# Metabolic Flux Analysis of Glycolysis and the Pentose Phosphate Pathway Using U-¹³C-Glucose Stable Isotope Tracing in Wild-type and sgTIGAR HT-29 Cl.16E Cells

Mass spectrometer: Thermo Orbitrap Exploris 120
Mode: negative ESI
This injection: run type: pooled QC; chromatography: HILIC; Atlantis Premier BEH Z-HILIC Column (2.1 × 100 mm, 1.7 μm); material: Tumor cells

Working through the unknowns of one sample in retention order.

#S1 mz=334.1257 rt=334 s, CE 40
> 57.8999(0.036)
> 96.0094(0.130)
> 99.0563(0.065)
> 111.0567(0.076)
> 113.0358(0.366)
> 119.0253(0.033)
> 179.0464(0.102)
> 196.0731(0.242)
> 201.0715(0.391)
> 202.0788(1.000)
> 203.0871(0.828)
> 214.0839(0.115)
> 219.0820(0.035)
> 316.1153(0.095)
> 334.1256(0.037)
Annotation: Tentative composition C12H20N3O8-.

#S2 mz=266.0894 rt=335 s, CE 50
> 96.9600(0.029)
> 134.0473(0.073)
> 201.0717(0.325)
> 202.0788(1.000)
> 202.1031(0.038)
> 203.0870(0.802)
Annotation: Tentative composition C10H12N5O4-. Some main peaks are unassigned, so the spectrum may be mixed.

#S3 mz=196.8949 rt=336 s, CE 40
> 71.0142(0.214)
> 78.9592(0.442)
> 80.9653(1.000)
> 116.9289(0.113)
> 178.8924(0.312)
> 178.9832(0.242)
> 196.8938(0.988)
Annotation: Reads as inorganic or metal-containing ion.

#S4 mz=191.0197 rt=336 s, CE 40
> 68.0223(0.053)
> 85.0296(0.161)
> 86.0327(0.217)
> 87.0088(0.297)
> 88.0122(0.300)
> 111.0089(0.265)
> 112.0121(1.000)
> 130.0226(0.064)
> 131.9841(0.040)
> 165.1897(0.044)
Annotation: Composition C6H7O7-; not identified further. Some main peaks are unassigned, so the spectrum may be mixed.

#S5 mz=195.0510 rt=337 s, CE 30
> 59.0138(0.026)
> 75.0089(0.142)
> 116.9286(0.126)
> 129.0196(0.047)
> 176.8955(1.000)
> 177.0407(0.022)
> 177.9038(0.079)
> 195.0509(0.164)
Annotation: Tentative composition C6H11O7-. The spectrum may be mixed.

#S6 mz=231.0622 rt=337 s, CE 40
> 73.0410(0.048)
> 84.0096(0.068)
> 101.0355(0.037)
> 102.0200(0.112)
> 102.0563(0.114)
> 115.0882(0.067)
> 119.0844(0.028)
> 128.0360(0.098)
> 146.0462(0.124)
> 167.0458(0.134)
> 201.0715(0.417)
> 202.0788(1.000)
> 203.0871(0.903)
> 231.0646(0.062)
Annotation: Composition C8H11N2O6-; not identified further. A better scan would help confirm this. Some main peaks are unassigned, so the spectrum may be mixed.

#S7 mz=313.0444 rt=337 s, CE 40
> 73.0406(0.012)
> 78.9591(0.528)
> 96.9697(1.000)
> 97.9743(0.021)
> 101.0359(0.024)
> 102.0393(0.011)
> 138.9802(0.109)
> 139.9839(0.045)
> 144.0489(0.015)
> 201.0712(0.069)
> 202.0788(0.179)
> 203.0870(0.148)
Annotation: [M-H]- of C8H15N2O9P; best candidate, uncertain: Phosphoribosyl-N-formylglycineamide, O=CNCC(=O)NC1OC(COP(=O)(O)O)C(O)C1O.
Annotated peaks: 78.9591 = O3P-; 96.9697 = H2O4P-; 138.9802 = C2H4O5P-
Chance of each structure for C8H15N2O9P [M-H]-: Phosphoribosyl-N-formylglycineamide, O=CNCC(=O)NC1OC(COP(=O)(O)O)C(O)C1O: 0.65; O=CNCC(=O)NC1OCC(O)C(O)C1OP(=O)(O)O: 0.03; none of these: 0.32

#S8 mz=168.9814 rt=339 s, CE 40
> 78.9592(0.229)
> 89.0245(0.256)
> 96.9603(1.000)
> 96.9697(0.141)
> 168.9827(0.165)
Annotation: Ion C3H5O6S-, likely [M-H]- of C3H6O6S; structure open. Likely class: Organic sulfuric acids and derivatives. The spectrum may be mixed.
Annotated peaks: 89.0245 = C3H5O3- loss of SO3; 96.9603 = HO4S- loss of C3H4O2; 168.9827 = precursor
Chance of each structure for C3H6O6S [M-H]-: Glycerone sulfate, O=C(CO)COS(=O)(=O)O: 0.14; 2-O-sulfolactic acid, CC(OS(=O)(=O)O)C(=O)O: 0.08; none of these: 0.78

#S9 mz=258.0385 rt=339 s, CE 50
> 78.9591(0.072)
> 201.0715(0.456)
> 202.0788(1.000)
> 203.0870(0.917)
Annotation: Tentative composition C6H13NO8P-. A better scan would help confirm this. Some main peaks are unassigned, so the spectrum may be mixed.

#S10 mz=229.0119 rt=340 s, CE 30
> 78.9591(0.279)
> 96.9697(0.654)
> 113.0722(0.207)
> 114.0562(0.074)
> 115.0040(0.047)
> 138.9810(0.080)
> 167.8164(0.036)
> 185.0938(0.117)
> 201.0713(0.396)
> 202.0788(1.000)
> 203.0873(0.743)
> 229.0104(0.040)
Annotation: Ion C5H10O8P-, likely [M-H]- of C5H11O8P; structure open. Some main peaks are unassigned, so the spectrum may be mixed.

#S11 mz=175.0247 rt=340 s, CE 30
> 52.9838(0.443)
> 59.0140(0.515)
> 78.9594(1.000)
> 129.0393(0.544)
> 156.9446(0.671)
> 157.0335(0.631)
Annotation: Tentative composition C6H7O6-. Some main peaks are unassigned, so the spectrum may be mixed. The spectrum may be mixed.

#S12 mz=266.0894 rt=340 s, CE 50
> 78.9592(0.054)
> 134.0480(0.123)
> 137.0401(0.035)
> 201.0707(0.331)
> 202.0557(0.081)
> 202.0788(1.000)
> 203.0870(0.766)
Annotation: Tentative composition C10H12N5O4-. Some main peaks are unassigned, so the spectrum may be mixed.

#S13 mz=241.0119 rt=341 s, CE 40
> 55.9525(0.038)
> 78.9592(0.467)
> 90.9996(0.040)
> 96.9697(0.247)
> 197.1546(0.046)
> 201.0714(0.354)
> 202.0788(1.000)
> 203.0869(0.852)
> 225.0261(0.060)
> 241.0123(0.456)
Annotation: Ion C6H10O8P-, likely [M-H]- of C6H11O8P; structure open. Some main peaks are unassigned, so the spectrum may be mixed.

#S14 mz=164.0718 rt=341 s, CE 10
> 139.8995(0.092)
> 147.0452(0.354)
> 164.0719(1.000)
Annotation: Ion C9H10NO2-, likely [M-H]- of C9H11NO2; structure open. A better scan would help confirm this.
Annotated peaks: 147.0452 = C9H7O2- loss of NH3; 164.0719 = precursor
Chance of each structure for C9H11NO2 [M-H]-: Phenylalanine, NC(Cc1ccccc1)C(=O)O: 0.11; none of these: 0.89

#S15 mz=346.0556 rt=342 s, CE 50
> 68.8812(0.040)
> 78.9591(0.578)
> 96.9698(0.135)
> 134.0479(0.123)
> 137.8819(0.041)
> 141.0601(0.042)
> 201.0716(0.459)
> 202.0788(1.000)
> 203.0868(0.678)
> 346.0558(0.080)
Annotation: Tentative composition C10H13N5O7P-. Some main peaks are unassigned, so the spectrum may be mixed.
